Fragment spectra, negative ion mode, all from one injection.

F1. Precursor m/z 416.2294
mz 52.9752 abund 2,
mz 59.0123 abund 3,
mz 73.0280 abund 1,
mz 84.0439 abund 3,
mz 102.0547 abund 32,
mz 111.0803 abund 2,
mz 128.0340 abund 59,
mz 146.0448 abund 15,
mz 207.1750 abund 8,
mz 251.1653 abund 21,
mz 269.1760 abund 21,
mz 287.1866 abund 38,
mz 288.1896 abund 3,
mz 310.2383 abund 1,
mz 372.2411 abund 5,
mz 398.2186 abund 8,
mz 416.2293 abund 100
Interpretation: Losses from the precursor: C5H7NO3 to 287.1866. No confident formula. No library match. Energy setting: 27.5.

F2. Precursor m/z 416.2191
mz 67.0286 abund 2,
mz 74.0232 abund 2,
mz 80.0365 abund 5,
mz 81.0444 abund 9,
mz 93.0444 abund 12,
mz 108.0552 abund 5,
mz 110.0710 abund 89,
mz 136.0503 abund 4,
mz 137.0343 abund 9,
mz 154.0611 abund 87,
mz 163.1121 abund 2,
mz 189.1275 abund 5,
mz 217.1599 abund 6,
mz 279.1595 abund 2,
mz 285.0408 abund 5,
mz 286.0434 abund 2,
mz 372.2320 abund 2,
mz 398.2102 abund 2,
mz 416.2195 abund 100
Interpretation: Likely formula C22H31N3O5 ([M-H]-, ion C22H30N3O5-). Energy setting: 27.5.

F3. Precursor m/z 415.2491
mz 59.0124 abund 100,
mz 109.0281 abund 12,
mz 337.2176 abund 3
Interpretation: Likely formula C25H36O5 ([M-H]-, ion C25H35O5-). Energy setting: 27.5.

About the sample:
Species named by the depositors: Marchantia polymorpha
Instrument: Q Exactive
Study: Reference metabolome of Marchantia polymorpha, several tissues, redundant spectra removed
